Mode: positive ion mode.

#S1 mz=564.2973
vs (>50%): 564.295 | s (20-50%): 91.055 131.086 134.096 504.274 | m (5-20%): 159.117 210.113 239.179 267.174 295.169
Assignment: Tentative composition C34H38N5O3+. Confidence 0.58. Energy setting: 27.5.
Assigned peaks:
- m/z 564.295 precursor
- m/z 295.169 C20H23O2+
- m/z 267.174 C19H23O+
- m/z 239.179 C18H23+
- m/z 210.113 C11H16NO3+
- m/z 159.117 C12H15+
- m/z 134.096 C9H12N+
- m/z 131.086 C10H11+
- m/z 91.055 C7H7+
Ranked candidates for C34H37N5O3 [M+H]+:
- 12% CCCCc1nc(C)n(Cc2ccc(C(C)(C)N)cc2)c(=O)c1Cc1ccc(-c2ccccc2-c2noc(=O)[nH]2)cc1
- 88% something else

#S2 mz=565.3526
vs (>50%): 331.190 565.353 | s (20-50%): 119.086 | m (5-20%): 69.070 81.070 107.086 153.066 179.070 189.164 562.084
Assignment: Tentative composition C35H49O6+. Confidence 0.68. Energy setting: 27.5.
Assigned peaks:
- m/z 565.353 precursor
- m/z 331.190 C20H27O4+
- m/z 189.164 C14H21+
- m/z 179.070 C10H11O3+
- m/z 119.086 C9H11+
- m/z 107.086 C8H11+
- m/z 81.070 C6H9+
- m/z 69.070 C5H9+
Ranked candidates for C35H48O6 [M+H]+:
- 11% C=CC(CC=CCCC(=CCC1CC(=O)OC1=O)CCC)CCC=CCC(=CCC1CC(=O)OC1=O)CC=CCC
- 89% something else

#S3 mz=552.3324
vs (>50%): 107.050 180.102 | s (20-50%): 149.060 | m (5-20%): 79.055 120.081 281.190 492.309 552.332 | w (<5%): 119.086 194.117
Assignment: C33H46NO6+; most likely C33H45NO6 as [M+H]+. No structure assigned. Confidence 0.75. Energy setting: 27.5.
Assigned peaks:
- m/z 552.332 precursor
- m/z 281.190 C20H25O+
- m/z 194.117 C11H16NO2+
- m/z 180.102 C10H14NO2+
- m/z 149.060 C9H9O2+
- m/z 120.081 C8H10N+
- m/z 119.086 C9H11+
- m/z 107.050 C7H7O+
- m/z 79.055 C6H7+

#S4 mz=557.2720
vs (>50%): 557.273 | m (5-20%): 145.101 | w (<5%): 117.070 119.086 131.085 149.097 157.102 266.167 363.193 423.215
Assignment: C29H42NaO9+; most likely C29H42O9 as [M+Na]+. No structure assigned. Confidence 0.72. Energy setting: 27.5.
Assigned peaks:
- m/z 557.273 precursor
- m/z 423.215 C24H32NaO5+ (loss of C5H10O4)
- m/z 363.193 C22H28NaO3+ (loss of C7H14O6)
- m/z 266.167 C19H22O+•
- m/z 157.102 C12H13+
- m/z 149.097 C10H13O+
- m/z 145.101 C11H13+
- m/z 131.085 C10H11+
- m/z 119.086 C9H11+
- m/z 117.070 C9H9+
Ranked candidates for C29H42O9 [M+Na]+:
- 35% caseamemebrol B, C=CC(=C)C(O)CC1(C)C(C)CC(O)C23C(=CC(OC(=O)C(C)CC)CC12)C(OC(C)=O)OC3OC(C)=O
- 11% CCC(C)C(=O)OC1C(O)C(C)=CC23OC2(CC(C)C3OC(C)=O)C(=O)C(C)C(OC(C)=O)C2C1C2(C)C
- 6% CC(=O)OC1C(C)C(=O)C23CC(C)C(OC(C)=O)C2(C=C(C)C(O)C(OC(=O)CC(C)C)C2C1C2(C)C)O3
- 48% something else

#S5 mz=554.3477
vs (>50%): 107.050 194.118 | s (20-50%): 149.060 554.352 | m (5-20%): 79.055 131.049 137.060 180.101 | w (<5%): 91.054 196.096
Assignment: Tentative composition C33H48NO6+. Confidence 0.51. Energy setting: 27.5.
Assigned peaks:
- m/z 554.352 precursor
- m/z 196.096 C10H14NO3+
- m/z 194.118 C11H16NO2+
- m/z 180.101 C10H14NO2+
- m/z 149.060 C9H9O2+
- m/z 137.060 C8H9O2+
- m/z 131.049 C9H7O+
- m/z 107.050 C7H7O+
- m/z 91.054 C7H7+
- m/z 79.055 C6H7+

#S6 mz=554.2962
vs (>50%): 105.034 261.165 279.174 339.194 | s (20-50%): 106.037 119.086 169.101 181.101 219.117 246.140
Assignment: Tentative composition C28H44NO10+. Confidence 0.83. Energy setting: 27.5.
Assigned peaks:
- m/z 279.174 C20H23O+
- m/z 261.165 C20H21+
- m/z 246.140 C19H18+•
- m/z 219.117 C17H15+
- m/z 181.101 C14H13+
- m/z 169.101 C13H13+
- m/z 119.086 C9H11+
- m/z 105.034 C7H5O+
Ranked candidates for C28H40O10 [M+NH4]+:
- 10% CC(=O)OC1C2CCC3C1(CC(OC(C)=O)C1(O)C(CC(OC(C)=O)C1(C)C)C31CO1)CC2(C)OC(C)=O
- 5% C=C1C2CC(OC(C)=O)C(C)(C)C2(O)C(OC(C)=O)CC23CC(C)(OC(C)=O)C(CCC12O)C3OC(C)=O
- 85% something else

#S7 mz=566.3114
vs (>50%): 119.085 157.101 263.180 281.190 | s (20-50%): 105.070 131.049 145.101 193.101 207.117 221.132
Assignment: Tentative composition C33H44NO7+. Confidence 0.60. Energy setting: 27.5.
Assigned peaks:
- m/z 281.190 C20H25O+
- m/z 263.180 C20H23+
- m/z 221.132 C17H17+
- m/z 207.117 C16H15+
- m/z 193.101 C15H13+
- m/z 157.101 C12H13+
- m/z 145.101 C11H13+
- m/z 131.049 C9H7O+
- m/z 119.085 C9H11+
- m/z 105.070 C8H9+

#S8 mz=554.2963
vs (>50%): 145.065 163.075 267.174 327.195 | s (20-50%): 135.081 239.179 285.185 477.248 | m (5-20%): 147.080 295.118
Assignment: Tentative composition C28H44NO10+. Confidence 0.84. Energy setting: 27.5.
Assigned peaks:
- m/z 477.248 C26H37O8+ (loss of C2H7NO2)
- m/z 327.195 C21H27O3+
- m/z 295.118 C15H19O6+
- m/z 285.185 C19H25O2+
- m/z 267.174 C19H23O+
- m/z 239.179 C18H23+
- m/z 163.075 C10H11O2+
- m/z 147.080 C10H11O+
- m/z 145.065 C10H9O+
- m/z 135.081 C9H11O+
Ranked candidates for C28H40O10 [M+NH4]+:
- 14% Desacetyl (7)Khivorinic Acid, Methyl Ester, COC(=O)C1OC(=O)C2OC23C1(C)CCC1C2(C)C(OC(C)=O)CC(OC(C)=O)C(C)(C)C2CC(O)C13C
- 86% something else

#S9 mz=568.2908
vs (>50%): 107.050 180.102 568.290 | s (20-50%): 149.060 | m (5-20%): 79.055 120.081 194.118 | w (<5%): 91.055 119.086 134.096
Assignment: Formula candidates: C32H42NO8+, score 0.87. Under C32H42NO8+: peaks explained: 194.118 C11H16NO2+, 180.102 C10H14NO2+, 149.060 C9H9O2+, 120.081 C8H10N+, 107.050 C7H7O+, 79.055 C6H7+. Energy setting: 27.5.

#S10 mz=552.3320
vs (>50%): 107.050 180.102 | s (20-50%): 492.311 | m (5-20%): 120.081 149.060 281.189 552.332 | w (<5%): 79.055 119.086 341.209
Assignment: C33H46NO6+; most likely C33H45NO6 as [M+H]+. No structure assigned. Confidence 0.75. Energy setting: 27.5.
Assigned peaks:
- m/z 552.332 precursor
- m/z 492.311 C31H42NO4+ (loss of C2H4O2)
- m/z 180.102 C10H14NO2+
- m/z 149.060 C9H9O2+
- m/z 120.081 C8H10N+
- m/z 119.086 C9H11+
- m/z 107.050 C7H7O+
- m/z 79.055 C6H7+

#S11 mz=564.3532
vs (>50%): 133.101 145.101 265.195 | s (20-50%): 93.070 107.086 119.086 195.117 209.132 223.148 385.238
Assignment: [M+NH4]+ of C31H46O8; a weak lead is C=C1C(OC(C)=O)CCC2(C)CC(OC(C)=O)C3=C(C)CC(OC(=O)C(C)CC)C(C(OC(C)=O)C12)C3(C)C or something close to it. Likely class: Prenol lipids. Confidence 0.51. Energy setting: 27.5.
Assigned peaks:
- m/z 385.238 C24H33O4+ (loss of C7H17NO4)
- m/z 265.195 C20H25+
- m/z 223.148 C17H19+
- m/z 209.132 C16H17+
- m/z 195.117 C15H15+
- m/z 145.101 C11H13+
- m/z 133.101 C10H13+
- m/z 119.086 C9H11+
- m/z 107.086 C8H11+
- m/z 93.070 C7H9+
Ranked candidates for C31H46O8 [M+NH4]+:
- 26% C=C1C(OC(C)=O)CCC2(C)CC(OC(C)=O)C3=C(C)CC(OC(=O)C(C)CC)C(C(OC(C)=O)C12)C3(C)C
- 5% C=C1C(OC(C)=O)CCC2(C)CC(OC(C)=O)C3=C(C)CC(OC(=O)CCCC)C(C(OC(C)=O)C12)C3(C)C
- 69% something else

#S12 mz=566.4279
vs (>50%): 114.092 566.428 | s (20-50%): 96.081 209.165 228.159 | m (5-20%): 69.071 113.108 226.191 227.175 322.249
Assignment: Small ions: 114.092 C6H12NO+, 113.108 C6H13N2+, 96.081 C6H10N+. Formula candidates: C30H56N5O5+, score 0.30. Energy setting: 27.5.

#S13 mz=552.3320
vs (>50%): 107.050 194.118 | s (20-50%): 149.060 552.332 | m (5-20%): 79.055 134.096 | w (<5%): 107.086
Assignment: Small ions: 134.096 C9H12N+, 107.050 C7H7O+. Energy setting: 27.5.

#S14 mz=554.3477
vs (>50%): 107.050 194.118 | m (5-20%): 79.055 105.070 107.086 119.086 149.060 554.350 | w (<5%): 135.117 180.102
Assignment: Tentative composition C33H48NO6+. Confidence 0.51. Energy setting: 27.5.
Assigned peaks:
- m/z 554.350 precursor
- m/z 194.118 C11H16NO2+
- m/z 180.102 C10H14NO2+
- m/z 149.060 C9H9O2+
- m/z 135.117 C10H15+
- m/z 119.086 C9H11+
- m/z 107.086 C8H11+
- m/z 107.050 C7H7O+
- m/z 105.070 C8H9+
- m/z 79.055 C6H7+

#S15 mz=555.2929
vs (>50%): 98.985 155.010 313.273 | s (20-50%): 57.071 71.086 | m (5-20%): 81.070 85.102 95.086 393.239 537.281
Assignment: Probably LPI 16:0, C25H49O12P, as [M+H-H2O]+. Confidence 0.82. Energy setting: 27.5.
Assigned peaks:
- m/z 537.281 C25H46O10P+ (loss of H2O)
- m/z 313.273 C19H37O3+
- m/z 155.010 C3H8O5P+
- m/z 98.985 H4O4P+
- m/z 95.086 C7H11+
- m/z 85.102 C6H13+
- m/z 81.070 C6H9+
- m/z 71.086 C5H11+
- m/z 57.071 C4H9+

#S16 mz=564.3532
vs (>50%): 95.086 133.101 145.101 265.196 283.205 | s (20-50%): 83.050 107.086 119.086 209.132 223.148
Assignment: [M+NH4]+ of C31H46O8; a weak lead is C=C1C(OC(C)=O)CCC2(C)CC(OC(C)=O)C3=C(C)CC(OC(=O)C(C)CC)C(C(OC(C)=O)C12)C3(C)C or something close to it. Likely class: Prenol lipids. Confidence 0.51. Energy setting: 27.5.
Assigned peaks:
- m/z 283.205 C20H27O+
- m/z 265.196 C20H25+
- m/z 223.148 C17H19+
- m/z 209.132 C16H17+
- m/z 145.101 C11H13+
- m/z 133.101 C10H13+
- m/z 119.086 C9H11+
- m/z 107.086 C8H11+
- m/z 95.086 C7H11+
- m/z 83.050 C5H7O+
Ranked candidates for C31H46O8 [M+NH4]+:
- 26% C=C1C(OC(C)=O)CCC2(C)CC(OC(C)=O)C3=C(C)CC(OC(=O)C(C)CC)C(C(OC(C)=O)C12)C3(C)C
- 5% C=C1C(OC(C)=O)CCC2(C)CC(OC(C)=O)C3=C(C)CC(OC(=O)CCCC)C(C(OC(C)=O)C12)C3(C)C
- 69% something else

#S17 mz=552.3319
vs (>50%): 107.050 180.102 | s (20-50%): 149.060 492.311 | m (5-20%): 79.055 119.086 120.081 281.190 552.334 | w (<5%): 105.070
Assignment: C33H46NO6+; most likely C33H45NO6 as [M+H]+. No structure assigned. Confidence 0.75. Energy setting: 27.5.
Assigned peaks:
- m/z 552.334 precursor
- m/z 492.311 C31H42NO4+ (loss of C2H4O2)
- m/z 281.190 C20H25O+
- m/z 180.102 C10H14NO2+
- m/z 149.060 C9H9O2+
- m/z 120.081 C8H10N+
- m/z 119.086 C9H11+
- m/z 107.050 C7H7O+
- m/z 105.070 C8H9+
- m/z 79.055 C6H7+

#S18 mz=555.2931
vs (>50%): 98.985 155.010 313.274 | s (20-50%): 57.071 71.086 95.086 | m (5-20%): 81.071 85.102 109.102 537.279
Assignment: Probably LPI 16:0, C25H49O12P, as [M+H-H2O]+. Confidence 0.82. Energy setting: 27.5.
Assigned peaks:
- m/z 313.274 C19H37O3+
- m/z 155.010 C3H8O5P+
- m/z 109.102 C8H13+
- m/z 98.985 H4O4P+
- m/z 95.086 C7H11+
- m/z 85.102 C6H13+
- m/z 81.071 C6H9+
- m/z 71.086 C5H11+
- m/z 57.071 C4H9+

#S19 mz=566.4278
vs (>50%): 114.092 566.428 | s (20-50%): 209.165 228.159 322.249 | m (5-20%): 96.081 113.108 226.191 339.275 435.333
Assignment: [M+H]+ of C30H55N5O5; best candidate, uncertain: O=C1CCCCCNC(=O)CCCCCNC(=O)CCCCCNC(=O)CCCCCNC(=O)CCCCCN1. Confidence 0.58. Energy setting: 27.5.
Assigned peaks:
- m/z 566.428 precursor
- m/z 435.333 C24H43N4O3+ (loss of C6H13NO2)
- m/z 339.275 C18H35N4O2+
- m/z 322.249 C18H32N3O2+
- m/z 228.159 C12H22NO3+
- m/z 226.191 C12H24N3O+
- m/z 209.165 C12H21N2O+
- m/z 114.092 C6H12NO+
- m/z 113.108 C6H13N2+
- m/z 96.081 C6H10N+
Ranked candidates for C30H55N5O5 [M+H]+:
- 58% O=C1CCCCCNC(=O)CCCCCNC(=O)CCCCCNC(=O)CCCCCNC(=O)CCCCCN1
- 42% something else

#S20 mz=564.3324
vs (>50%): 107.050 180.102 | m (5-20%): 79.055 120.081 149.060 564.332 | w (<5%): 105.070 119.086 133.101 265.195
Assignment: Formula candidates: C34H46NO6+, score 0.83. Under C34H46NO6+: assigned ions: 180.102 C10H14NO2+, 149.060 C9H9O2+, 120.081 C8H10N+, 107.050 C7H7O+, 79.055 C6H7+. Energy setting: 27.5.

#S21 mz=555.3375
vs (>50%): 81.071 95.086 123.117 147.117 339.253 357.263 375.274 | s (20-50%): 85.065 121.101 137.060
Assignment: Neutral losses: C6H12O6 to 375.274. Formula candidates: C26H51O12+, score 0.72. Top candidate: [M+H]+ of C26H50O12. Under C26H51O12+: fragment formulas: 375.274 C20H39O6+, 357.263 C20H37O5+, 147.117 C11H15+, 137.060 C8H9O2+, 123.117 C9H15+, 121.101 C9H13+, 95.086 C7H11+, 85.065 C5H9O+, 81.071 C6H9+. Energy setting: 27.5.

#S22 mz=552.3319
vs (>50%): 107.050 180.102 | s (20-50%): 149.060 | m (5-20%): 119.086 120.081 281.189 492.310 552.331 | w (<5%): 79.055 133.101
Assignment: C33H46NO6+; most likely C33H45NO6 as [M+H]+. No structure assigned. Confidence 0.75. Energy setting: 27.5.
Assigned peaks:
- m/z 552.331 precursor
- m/z 492.310 C31H42NO4+ (loss of C2H4O2)
- m/z 281.189 C20H25O+
- m/z 180.102 C10H14NO2+
- m/z 149.060 C9H9O2+
- m/z 120.081 C8H10N+
- m/z 119.086 C9H11+
- m/z 107.050 C7H7O+
- m/z 79.055 C6H7+

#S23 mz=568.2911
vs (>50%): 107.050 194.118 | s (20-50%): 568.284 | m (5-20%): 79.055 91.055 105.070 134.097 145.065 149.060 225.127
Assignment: Formula candidates: C32H42NO8+, score 0.63. Under C32H42NO8+: fragments: 225.127 C16H17O+, 194.118 C11H16NO2+, 149.060 C9H9O2+, 145.065 C10H9O+, 134.097 C9H12N+, 107.050 C7H7O+, 105.070 C8H9+, 91.055 C7H7+, 79.055 C6H7+. Energy setting: 27.5.

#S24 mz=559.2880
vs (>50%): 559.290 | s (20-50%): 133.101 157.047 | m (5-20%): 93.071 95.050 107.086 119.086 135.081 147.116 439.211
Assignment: Tentative composition C29H44NaO9+. Confidence 0.65. Energy setting: 27.5.
Assigned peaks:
- m/z 559.290 precursor
- m/z 439.211 C26H31O6+ (loss of C3H13NaO3)
- m/z 157.047 C5H10NaO4+
- m/z 147.116 C11H15+
- m/z 135.081 C9H11O+
- m/z 133.101 C10H13+
- m/z 119.086 C9H11+
- m/z 107.086 C8H11+
- m/z 95.050 C6H7O+
- m/z 93.071 C7H9+

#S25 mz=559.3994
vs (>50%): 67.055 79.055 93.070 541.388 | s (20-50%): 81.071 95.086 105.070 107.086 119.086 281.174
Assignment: Tentative composition C34H55O6+. Confidence 0.81. Energy setting: 27.5.
Assigned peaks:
- m/z 281.174 C16H25O4+
- m/z 119.086 C9H11+
- m/z 107.086 C8H11+
- m/z 105.070 C8H9+
- m/z 95.086 C7H11+
- m/z 93.070 C7H9+
- m/z 81.071 C6H9+
- m/z 79.055 C6H7+
- m/z 67.055 C5H7+

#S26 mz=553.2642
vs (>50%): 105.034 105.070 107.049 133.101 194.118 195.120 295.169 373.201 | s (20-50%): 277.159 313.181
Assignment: Tentative composition C28H41O11+. Confidence 0.84. Energy setting: 27.5.
Assigned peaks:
- m/z 373.201 C22H29O5+ (loss of C6H12O6)
- m/z 313.181 C20H25O3+
- m/z 295.169 C20H23O2+
- m/z 277.159 C20H21O+
- m/z 133.101 C10H13+
- m/z 107.049 C7H7O+
- m/z 105.070 C8H9+
- m/z 105.034 C7H5O+

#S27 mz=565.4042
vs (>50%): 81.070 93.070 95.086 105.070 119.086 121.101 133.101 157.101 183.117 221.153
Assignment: [M+H]+ of C40H52O2; a weak lead is CC(C#CC1=C(C)CC(O)CC1(C)C)=CC=CC(C)=CC=CC=C(C)C=CC=C(C)C#CC1C(C)=CC(O)CC1(C)C or something close to it. Likely class: Prenol lipids. Confidence 0.50. Energy setting: 27.5.
Assigned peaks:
- m/z 221.153 C14H21O2+
- m/z 183.117 C14H15+
- m/z 157.101 C12H13+
- m/z 133.101 C10H13+
- m/z 121.101 C9H13+
- m/z 119.086 C9H11+
- m/z 105.070 C8H9+
- m/z 95.086 C7H11+
- m/z 93.070 C7H9+
- m/z 81.070 C6H9+
Ranked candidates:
- 5% violaxanthin, CC(C=CC=C(C)C=CC12OC1(C)CC(O)CC2(C)C)=CC=CC=C(C)C=CC=C(C)C=CC12OC1(C)CC(O)CC2(C)C as [M+H-2H2O]+
- 5% CC(C#CC1=C(C)CC(O)CC1(C)C)=CC=CC(C)=CC=CC=C(C)C=CC=C(C)C#CC1C(C)=CC(O)CC1(C)C as [M+H]+
- 90% something else

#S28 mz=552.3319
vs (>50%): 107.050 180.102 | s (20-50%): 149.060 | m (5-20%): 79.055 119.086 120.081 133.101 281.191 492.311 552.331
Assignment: C33H46NO6+; most likely C33H45NO6 as [M+H]+. No structure assigned. Confidence 0.75. Energy setting: 27.5.
Assigned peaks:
- m/z 552.331 precursor
- m/z 492.311 C31H42NO4+ (loss of C2H4O2)
- m/z 281.191 C20H25O+
- m/z 180.102 C10H14NO2+
- m/z 149.060 C9H9O2+
- m/z 133.101 C10H13+
- m/z 120.081 C8H10N+
- m/z 119.086 C9H11+
- m/z 107.050 C7H7O+
- m/z 79.055 C6H7+

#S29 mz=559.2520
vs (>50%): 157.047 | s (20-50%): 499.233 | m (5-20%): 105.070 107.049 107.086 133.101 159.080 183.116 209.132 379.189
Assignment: Neutral losses: C6H12O6 to 379.189. Small ions: 159.080 C11H11O+, 133.101 C10H13+, 107.086 C8H11+, 107.049 C7H7O+, 105.070 C8H9+. Formula candidates: C28H40NaO10+, score 0.19. Energy setting: 27.5.

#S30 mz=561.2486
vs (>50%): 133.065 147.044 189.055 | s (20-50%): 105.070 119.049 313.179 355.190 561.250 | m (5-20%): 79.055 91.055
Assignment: Tentative composition C33H37O8+. Confidence 0.87. Energy setting: 27.5.
Assigned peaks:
- m/z 561.250 precursor
- m/z 355.190 C22H27O4+
- m/z 313.179 C20H25O3+
- m/z 189.055 C11H9O3+
- m/z 147.044 C9H7O2+
- m/z 133.065 C9H9O+
- m/z 119.049 C8H7O+
- m/z 105.070 C8H9+
- m/z 91.055 C7H7+
- m/z 79.055 C6H7+

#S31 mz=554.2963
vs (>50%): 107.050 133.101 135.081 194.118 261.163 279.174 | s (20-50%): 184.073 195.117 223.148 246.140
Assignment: Formula candidates: C28H44NO10+, score 0.85. Under C28H44NO10+: fragment formulas: 279.174 C20H23O+, 261.163 C20H21+, 223.148 C17H19+, 195.117 C15H15+, 194.118 C11H16NO2+, 135.081 C9H11O+, 133.101 C10H13+, 107.050 C7H7O+. Energy setting: 27.5.

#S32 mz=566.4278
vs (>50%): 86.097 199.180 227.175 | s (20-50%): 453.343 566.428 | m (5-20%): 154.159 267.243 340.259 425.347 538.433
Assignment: [M+H]+ of C30H55N5O5; a weak lead is Viscumamide, CCC(C)C1NC(=O)C(CC(C)C)NC(=O)C(C(C)CC)NC(=O)C(CC(C)C)NC(=O)C(CC(C)C)NC1=O or something close to it. Likely class: Carboxylic acids and derivatives. Confidence 0.51. Energy setting: 27.5.
Assigned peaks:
- m/z 566.428 precursor
- m/z 538.433 C29H56N5O4+ (loss of CO)
- m/z 453.343 C24H45N4O4+ (loss of C6H11NO)
- m/z 267.243 C16H31N2O+
- m/z 227.175 C12H23N2O2+
- m/z 199.180 C11H23N2O+
- m/z 154.159 C10H20N+
- m/z 86.097 C5H12N+
Ranked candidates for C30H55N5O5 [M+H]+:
- 19% CC(C)CC1NC(=O)C(CC(C)C)NC(=O)C(CC(C)C)NC(=O)C(CC(C)C)NC(=O)C(CC(C)C)NC1=O
- 13% Viscumamide, CCC(C)C1NC(=O)C(CC(C)C)NC(=O)C(C(C)CC)NC(=O)C(CC(C)C)NC(=O)C(CC(C)C)NC1=O
- 7% Clavatustide C, CCC(C)C1NC(=O)C(CC(C)C)NC(=O)C(CC(C)C)NC(=O)C(CC(C)C)NC(=O)C(C(C)CC)NC1=O
- 7% Cyclo-(L-Ile-Leu-Leu-Leu-Leu), CCC(C)C1NC(=O)C(CC(C)C)NC(=O)C(CC(C)C)NC(=O)C(CC(C)C)NC(=O)C(CC(C)C)NC1=O
- 54% something else

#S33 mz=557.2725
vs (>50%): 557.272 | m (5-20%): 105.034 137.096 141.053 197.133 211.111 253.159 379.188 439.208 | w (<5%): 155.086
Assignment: Tentative composition C29H42NaO9+. Confidence 0.83. Energy setting: 27.5.
Assigned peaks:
- m/z 557.272 precursor
- m/z 439.208 C24H32NaO6+ (loss of C5H10O3)
- m/z 379.188 C22H28NaO4+ (loss of C7H14O5)
- m/z 253.159 C18H21O+
- m/z 211.111 C15H15O+
- m/z 197.133 C15H17+
- m/z 155.086 C12H11+
- m/z 141.053 C5H10NaO3+
- m/z 137.096 C9H13O+
- m/z 105.034 C7H5O+

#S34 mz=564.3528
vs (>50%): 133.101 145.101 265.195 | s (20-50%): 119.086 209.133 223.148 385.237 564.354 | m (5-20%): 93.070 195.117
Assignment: [M+NH4]+ of C31H46O8; a weak lead is C=C1C(OC(C)=O)CCC2(C)CC(OC(C)=O)C3=C(C)CC(OC(=O)C(C)CC)C(C(OC(C)=O)C12)C3(C)C or something close to it. Likely class: Prenol lipids. Confidence 0.51. Energy setting: 27.5.
Assigned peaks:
- m/z 564.354 precursor
- m/z 385.237 C24H33O4+ (loss of C7H17NO4)
- m/z 265.195 C20H25+
- m/z 223.148 C17H19+
- m/z 209.133 C16H17+
- m/z 195.117 C15H15+
- m/z 145.101 C11H13+
- m/z 133.101 C10H13+
- m/z 119.086 C9H11+
- m/z 93.070 C7H9+
Ranked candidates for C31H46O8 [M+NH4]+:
- 26% C=C1C(OC(C)=O)CCC2(C)CC(OC(C)=O)C3=C(C)CC(OC(=O)C(C)CC)C(C(OC(C)=O)C12)C3(C)C
- 5% C=C1C(OC(C)=O)CCC2(C)CC(OC(C)=O)C3=C(C)CC(OC(=O)CCCC)C(C(OC(C)=O)C12)C3(C)C
- 69% something else

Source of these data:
Source given for the study: Taxus wallichiana var. chinensis
MS platform: Q Exactive
Title: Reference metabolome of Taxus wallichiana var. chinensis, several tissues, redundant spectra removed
